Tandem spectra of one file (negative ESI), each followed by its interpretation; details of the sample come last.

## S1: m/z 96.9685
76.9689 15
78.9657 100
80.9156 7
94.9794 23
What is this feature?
Reads as inorganic or metal-containing ion. Confidence 0.80. The spectrum may be mixed. RT 635 s. CE 35.

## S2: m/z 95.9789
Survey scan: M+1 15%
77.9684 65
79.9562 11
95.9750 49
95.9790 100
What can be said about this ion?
Reads as inorganic or metal-containing ion. Confidence 0.80. RT 636 s. CE 35.

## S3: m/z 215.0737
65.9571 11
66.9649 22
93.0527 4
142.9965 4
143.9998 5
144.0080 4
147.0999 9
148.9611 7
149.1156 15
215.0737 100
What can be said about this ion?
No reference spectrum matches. No formula scored well. RT 636 s. CE 35.

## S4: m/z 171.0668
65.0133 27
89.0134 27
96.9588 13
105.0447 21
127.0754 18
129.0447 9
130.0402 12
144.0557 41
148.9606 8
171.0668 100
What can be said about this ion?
Tentative composition C9H7N4-. The call may need more than this one scan. Confidence 0.64. RT 643 s. CE 35.
Peaks: 171.0668: C9H7N4- (precursor); 144.0557: C8H6N3- (loss of HCN); 130.0402: C7H4N3- (loss of C2H3N); 129.0447: C8H5N2- (loss of CH2N2); 105.0447: C6H5N2- (loss of C3H2N2); 65.0133: C3HN2-
Ranked candidates for C9H8N4 [M-H]-: 2-(2-phenylhydrazinyl)propanedinitrile, N#CC(C#N)NNc1ccccc1 (0.11); CC(CC(C#N)C#N)C(C#N)C#N (in silico) (0.04); 2-ethylpropane-1,1,3,3-tetracarbonitrile, CCC(C(C#N)C#N)C(C#N)C#N (0.03); something else (0.82)

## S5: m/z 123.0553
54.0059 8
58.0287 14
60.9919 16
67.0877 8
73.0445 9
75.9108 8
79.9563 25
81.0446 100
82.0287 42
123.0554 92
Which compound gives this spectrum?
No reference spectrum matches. No formula scored well. Mass differences fit C2H2O to 81.0446. Low-mass fragments fit 82.0287 C4H4NO-, 81.0446 C4H5N2-. RT 646 s. CE 35.

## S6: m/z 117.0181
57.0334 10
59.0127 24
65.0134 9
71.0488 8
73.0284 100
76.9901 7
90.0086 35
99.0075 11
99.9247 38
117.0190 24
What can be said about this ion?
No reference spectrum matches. No formula scored well. Mass differences fit CO2 to 73.0284. Low-mass fragments fit 99.0075 C4H3O3-, 73.0284 C3H5O2-, 59.0127 C2H3O2-. The spectrum may be mixed. RT 650 s. CE 35.

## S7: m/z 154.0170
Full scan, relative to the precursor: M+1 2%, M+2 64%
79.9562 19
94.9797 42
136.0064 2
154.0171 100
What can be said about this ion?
Reads as inorganic or metal-containing ion. A better scan would help confirm this. Confidence 0.78. RT 659 s. CE 35.

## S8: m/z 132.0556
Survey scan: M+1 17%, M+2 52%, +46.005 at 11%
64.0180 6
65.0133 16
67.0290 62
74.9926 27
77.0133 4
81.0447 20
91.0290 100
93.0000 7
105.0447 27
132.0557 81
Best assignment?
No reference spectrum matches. No formula scored well. Mass differences fit HCN to 105.0447. Low-mass fragments fit 105.0447 C6H5N2-, 91.0290 C5H3N2-, 64.0180 C4H2N-. RT 660 s. CE 35.

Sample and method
Acquired on: Q Exactive
Method: HILIC negative mode DDA
Material: standard mix of compounds in water
Run type: standard
Sample metadata: sample source: Standards; chromatography: HILIC; SeQuant ZIC- pHILIC (150 x 2.1mm,5um)
Project: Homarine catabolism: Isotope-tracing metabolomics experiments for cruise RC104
